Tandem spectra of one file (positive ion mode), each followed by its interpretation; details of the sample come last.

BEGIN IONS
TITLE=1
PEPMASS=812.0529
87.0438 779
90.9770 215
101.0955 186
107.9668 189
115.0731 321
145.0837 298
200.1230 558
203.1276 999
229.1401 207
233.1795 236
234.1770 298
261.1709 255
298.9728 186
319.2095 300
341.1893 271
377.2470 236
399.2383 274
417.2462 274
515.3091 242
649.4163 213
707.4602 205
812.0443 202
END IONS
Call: Fragments with one fitting formula: 87.0438 C4H7O2+. tR 10.1 min.

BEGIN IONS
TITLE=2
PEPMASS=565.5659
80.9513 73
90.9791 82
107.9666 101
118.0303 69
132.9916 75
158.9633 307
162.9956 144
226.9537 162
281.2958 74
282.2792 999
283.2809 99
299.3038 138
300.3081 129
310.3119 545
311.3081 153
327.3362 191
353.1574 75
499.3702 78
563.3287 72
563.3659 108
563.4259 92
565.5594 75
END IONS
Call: Tentatively N-[2-(hexadecanoylamino)ethyl]octadecanamide, CCCCCCCCCCCCCCCCCC(=O)NCCNC(=O)CCCCCCCCCCCCCCC or a related isomer (C36H72N2O2, [M+H]+). This scan alone may not settle the call. tR 10.4 min.
Assigned peaks: 281.2958: C18H37N2+ | 282.2792: C18H36NO+ | 299.3038: C18H39N2O+ | 310.3119: C20H40NO+ | 311.3081: C19H39N2O+ | 327.3362: C20H43N2O+
Candidates for C36H72N2O2 [M+H]+, with the chance of each: N-[2-(hexadecanoylamino)ethyl]octadecanamide, CCCCCCCCCCCCCCCCCC(=O)NCCNC(=O)CCCCCCCCCCCCCCC (0.69) | none of these (0.31)

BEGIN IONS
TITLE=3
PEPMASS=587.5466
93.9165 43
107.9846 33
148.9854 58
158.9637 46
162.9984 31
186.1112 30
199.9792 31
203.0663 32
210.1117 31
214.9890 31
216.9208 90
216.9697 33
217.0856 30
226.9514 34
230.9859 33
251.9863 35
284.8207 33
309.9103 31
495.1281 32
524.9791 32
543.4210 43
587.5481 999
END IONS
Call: Ion formula probably C36H72N2NaO2+. This ion alone may not settle the call. tR 10.4 min.

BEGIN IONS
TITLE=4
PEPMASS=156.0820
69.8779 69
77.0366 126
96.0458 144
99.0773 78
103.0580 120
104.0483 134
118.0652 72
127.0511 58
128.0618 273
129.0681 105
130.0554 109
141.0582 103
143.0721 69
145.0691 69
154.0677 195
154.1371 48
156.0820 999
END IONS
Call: C11H10N+; most likely C11H9N as [M+H]+. No structure assigned. tR 10.5 min.

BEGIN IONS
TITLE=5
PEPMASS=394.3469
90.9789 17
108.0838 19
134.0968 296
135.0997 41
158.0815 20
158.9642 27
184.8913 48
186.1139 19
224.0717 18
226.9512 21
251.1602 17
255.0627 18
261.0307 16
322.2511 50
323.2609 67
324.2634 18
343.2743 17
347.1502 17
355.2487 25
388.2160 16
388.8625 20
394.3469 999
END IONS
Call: Ion formula probably C28H44N+. Likely class: Benzene and substituted derivatives. tR 10.1 min.
Assigned peaks: 134.0968: C9H12N+ | 322.2511: C23H32N+ (loss of C5H12) | 394.3469: C28H44N+ (precursor)
Candidates for C28H43N [M+H]+, with the chance of each: DODPA, CC(C)(C)CC(C)(C)c1ccc(Nc2ccc(C(C)(C)CC(C)(C)C)cc2)cc1 (0.30) | none of these (0.70)

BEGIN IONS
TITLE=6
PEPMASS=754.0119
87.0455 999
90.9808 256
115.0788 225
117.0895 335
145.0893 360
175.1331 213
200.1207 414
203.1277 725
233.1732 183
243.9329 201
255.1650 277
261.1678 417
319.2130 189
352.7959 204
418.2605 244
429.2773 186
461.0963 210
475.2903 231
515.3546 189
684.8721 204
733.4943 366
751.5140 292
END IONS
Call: Fragments with one fitting formula: 87.0455 C4H7O2+. tR 9.8 min.

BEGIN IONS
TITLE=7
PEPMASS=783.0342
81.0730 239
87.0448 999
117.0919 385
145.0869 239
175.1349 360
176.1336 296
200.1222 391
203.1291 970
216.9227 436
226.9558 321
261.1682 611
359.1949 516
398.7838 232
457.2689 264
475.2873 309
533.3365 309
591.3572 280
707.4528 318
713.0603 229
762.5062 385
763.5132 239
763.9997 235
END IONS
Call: Fragments with one fitting formula: 87.0448 C4H7O2+. tR 10.0 min.

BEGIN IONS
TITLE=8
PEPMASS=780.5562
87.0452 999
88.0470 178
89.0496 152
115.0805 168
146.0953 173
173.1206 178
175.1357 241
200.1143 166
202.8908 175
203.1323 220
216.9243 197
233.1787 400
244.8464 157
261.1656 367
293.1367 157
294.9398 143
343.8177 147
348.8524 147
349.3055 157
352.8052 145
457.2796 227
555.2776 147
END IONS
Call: Ion formula probably C44H79NO8P+. tR 10.0 min.
Assigned peaks: 87.0452: C4H7O2+ | 146.0953: C10H12N+ | 261.1656: C20H21+ | 293.1367: C16H21O5+

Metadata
Acquired on: maXis
Study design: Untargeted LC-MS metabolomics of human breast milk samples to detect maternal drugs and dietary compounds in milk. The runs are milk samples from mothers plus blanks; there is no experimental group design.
This injection: method: RPLC positive mode, maXis impact HD; run type: blank
Study: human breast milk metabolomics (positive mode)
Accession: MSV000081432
